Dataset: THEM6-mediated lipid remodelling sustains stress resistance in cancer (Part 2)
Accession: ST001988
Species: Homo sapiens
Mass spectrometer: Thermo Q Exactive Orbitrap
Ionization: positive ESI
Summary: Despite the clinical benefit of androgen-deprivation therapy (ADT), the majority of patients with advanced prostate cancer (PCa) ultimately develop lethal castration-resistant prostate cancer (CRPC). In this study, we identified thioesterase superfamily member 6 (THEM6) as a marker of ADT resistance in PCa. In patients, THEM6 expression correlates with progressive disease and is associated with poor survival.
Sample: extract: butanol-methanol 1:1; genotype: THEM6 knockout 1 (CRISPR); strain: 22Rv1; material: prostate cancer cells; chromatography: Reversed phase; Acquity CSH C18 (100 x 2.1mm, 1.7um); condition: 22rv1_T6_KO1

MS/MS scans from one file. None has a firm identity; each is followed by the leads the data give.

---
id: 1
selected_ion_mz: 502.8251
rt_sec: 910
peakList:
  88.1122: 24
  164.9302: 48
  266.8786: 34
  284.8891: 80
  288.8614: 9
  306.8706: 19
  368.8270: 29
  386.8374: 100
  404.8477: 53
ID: Likely inorganic or metal-containing ion. Confidence 0.80.

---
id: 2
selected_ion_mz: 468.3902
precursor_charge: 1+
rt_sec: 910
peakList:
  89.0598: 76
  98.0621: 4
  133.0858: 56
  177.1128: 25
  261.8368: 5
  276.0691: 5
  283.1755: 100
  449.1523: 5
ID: Ion C24H54NO7+, likely [M+NH4]+ of C24H50O7; structure open. Likely class: Organooxygen compounds. Confidence 0.88.
Assigned peaks: 283.1755: C12H27O7+
Candidates for C24H50O7 [M+NH4]+, with the chance of each: Hexaethylene glycol monododecyl ether, CCCCCCCCCCCCOCCOCCOCCOCCOCCOCCO 15% | CCCCCCCCCCC(C)OCCOCCOCCOCCOCCOCCO (in silico) 5% | CCCCCCCC(CCCC)OCCOCCOCCOCCOCCOCCO 4% | not listed 76%

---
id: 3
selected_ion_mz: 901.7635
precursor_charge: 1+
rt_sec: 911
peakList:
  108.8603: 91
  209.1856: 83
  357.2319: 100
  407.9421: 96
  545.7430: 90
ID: Ion formula C55H106KO6+; adduct and structure open. This ion alone may not settle the call. Much of the strong signal is not assigned to this ion.

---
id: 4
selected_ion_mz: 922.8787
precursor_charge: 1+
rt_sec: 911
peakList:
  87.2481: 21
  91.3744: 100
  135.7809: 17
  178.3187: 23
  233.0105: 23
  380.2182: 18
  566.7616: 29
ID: Best ion formula, uncertain: C58H116NO6+. Much of the strong signal is not assigned to this ion.

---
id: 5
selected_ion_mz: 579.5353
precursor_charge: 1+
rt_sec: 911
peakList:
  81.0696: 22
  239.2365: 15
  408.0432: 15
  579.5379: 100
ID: Best ion formula, uncertain: C37H71O4+. Confidence 0.68.
Assigned peaks: 81.0696: C6H9+ | 239.2365: C16H31O+ | 579.5379: C37H71O4+ precursor

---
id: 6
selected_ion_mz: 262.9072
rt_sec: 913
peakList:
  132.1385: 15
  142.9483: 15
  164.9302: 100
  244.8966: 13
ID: Likely inorganic or metal-containing ion. Confidence 0.80.

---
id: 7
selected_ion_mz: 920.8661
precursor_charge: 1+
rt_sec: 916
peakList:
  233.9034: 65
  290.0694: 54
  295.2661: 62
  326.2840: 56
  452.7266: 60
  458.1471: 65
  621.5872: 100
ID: Best ion formula, uncertain: C58H114NO6+.

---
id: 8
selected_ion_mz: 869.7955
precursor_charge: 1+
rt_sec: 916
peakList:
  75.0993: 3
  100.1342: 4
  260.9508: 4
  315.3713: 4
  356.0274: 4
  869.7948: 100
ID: Best ion formula, uncertain: C55H106NaO5+. This ion alone may not settle the call.

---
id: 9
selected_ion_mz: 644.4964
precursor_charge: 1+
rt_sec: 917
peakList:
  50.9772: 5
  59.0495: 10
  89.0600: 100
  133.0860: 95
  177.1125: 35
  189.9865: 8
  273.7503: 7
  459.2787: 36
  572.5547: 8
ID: Ion C32H70NO11+, likely [M+NH4]+ of C32H66O11; structure open. Likely class: Organooxygen compounds. Confidence 0.88.
Assigned peaks: 59.0495: C3H7O+ | 89.0600: C4H9O2+ | 133.0860: C6H13O3+ | 177.1125: C8H17O4+ | 459.2787: C20H43O11+
Candidates for C32H66O11 [M+NH4]+, with the chance of each: CCCCCCCCCCCCOCCOCCOCCOCCOCCOCCOCCOCCOCCOCCO 37% | CC(C)CC(C)CC(CC(C)C)OCCOCCOCCOCCOCCOCCOCCOCCOCCOCCO 6% | CCCCCCCCCCC(C)OCCOCCOCCOCCOCCOCCOCCOCCOCCOCCO (in silico) 4% | not listed 53%

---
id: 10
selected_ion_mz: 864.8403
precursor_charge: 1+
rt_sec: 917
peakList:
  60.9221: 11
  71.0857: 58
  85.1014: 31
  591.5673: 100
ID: Best ion formula, uncertain: C55H110NO5+.

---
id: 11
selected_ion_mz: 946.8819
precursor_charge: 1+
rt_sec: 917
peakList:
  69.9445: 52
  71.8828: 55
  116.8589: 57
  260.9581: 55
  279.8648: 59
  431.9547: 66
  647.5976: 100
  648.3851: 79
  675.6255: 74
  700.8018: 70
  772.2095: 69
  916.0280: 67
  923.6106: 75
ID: Best ion formula, uncertain: C60H116NO6+.

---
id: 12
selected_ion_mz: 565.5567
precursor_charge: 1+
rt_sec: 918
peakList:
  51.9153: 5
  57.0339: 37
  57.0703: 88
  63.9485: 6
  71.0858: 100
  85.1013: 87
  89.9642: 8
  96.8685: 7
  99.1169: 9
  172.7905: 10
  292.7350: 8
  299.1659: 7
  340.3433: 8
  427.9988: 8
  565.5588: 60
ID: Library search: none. Tentative formulas, best first: C37H73O3+ (score 0.82, explains 61%). The first would be C37H72O3 as [M+H]+. Under C37H73O3+: assigned ions: 99.1169 C7H15+, 85.1013 C6H13+, 71.0858 C5H11+, 57.0703 C4H9+, 57.0339 C3H5O+.

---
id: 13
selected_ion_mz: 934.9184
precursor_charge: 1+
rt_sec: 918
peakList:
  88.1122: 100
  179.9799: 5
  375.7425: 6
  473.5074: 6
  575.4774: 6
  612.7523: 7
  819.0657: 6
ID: Best ion formula, uncertain: C60H120NO5+. Confidence 0.59.
Assigned peaks: 473.5074: C34H65+

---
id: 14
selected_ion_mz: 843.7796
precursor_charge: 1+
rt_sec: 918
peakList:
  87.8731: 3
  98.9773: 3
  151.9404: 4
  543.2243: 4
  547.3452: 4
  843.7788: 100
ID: Best ion formula, uncertain: C53H104NaO5+. This ion alone may not settle the call.

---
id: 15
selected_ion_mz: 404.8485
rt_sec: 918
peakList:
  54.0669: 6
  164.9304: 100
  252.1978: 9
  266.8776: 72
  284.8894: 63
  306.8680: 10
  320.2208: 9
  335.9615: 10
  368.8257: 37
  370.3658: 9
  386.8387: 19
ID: Likely inorganic or metal-containing ion. Confidence 0.80.

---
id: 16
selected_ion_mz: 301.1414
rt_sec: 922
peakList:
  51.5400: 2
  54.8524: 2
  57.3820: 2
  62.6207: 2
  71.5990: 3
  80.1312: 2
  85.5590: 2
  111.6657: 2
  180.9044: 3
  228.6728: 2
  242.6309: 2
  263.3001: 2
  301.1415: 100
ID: Ion formula C16H22NaO4+; adduct and structure open. This ion alone may not settle the call.

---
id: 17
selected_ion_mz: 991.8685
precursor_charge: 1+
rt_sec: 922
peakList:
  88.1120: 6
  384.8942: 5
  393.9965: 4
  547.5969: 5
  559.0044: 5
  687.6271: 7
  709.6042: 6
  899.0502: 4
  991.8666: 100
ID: Ion formula C63H116NaO6+; adduct and structure open. This ion alone may not settle the call.

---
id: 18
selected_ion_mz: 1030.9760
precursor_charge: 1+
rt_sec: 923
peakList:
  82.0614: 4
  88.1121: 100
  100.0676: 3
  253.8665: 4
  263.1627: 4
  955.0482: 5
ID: Best ion formula, uncertain: C66H128NO6+. Confidence 0.80.

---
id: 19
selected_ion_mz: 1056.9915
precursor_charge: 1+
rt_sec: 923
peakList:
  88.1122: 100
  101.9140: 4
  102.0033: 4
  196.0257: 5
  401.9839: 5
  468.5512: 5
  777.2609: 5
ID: Best ion formula, uncertain: C68H130NO6+. Confidence 0.72.

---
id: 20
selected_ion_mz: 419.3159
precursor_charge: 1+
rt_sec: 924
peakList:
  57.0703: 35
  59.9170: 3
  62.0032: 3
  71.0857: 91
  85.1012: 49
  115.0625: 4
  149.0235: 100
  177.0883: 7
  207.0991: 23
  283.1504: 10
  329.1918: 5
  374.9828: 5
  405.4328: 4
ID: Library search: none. Tentative formulas, best first: C26H43O4+ (score 0.77, explains 59%). The first would be C26H42O4 as [M+H]+. Under C26H43O4+: fragment formulas: 149.0235 C8H5O3+, 85.1012 C6H13+, 71.0857 C5H11+, 57.0703 C4H9+.

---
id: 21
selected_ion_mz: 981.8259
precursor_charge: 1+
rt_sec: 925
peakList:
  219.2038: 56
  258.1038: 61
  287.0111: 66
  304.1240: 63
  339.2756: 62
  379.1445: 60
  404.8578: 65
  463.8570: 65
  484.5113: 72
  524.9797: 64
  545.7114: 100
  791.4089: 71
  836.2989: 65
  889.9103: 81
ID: Ion formula C61H114KO6+; adduct and structure open. This ion alone may not settle the call. Much of the strong signal is not assigned to this ion.

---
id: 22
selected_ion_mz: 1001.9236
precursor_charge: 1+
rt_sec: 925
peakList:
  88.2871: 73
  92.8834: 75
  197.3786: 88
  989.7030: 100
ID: Ion formula C63H121N2O6+; adduct and structure open. This ion alone may not settle the call. Much of the strong signal is not assigned to this ion.
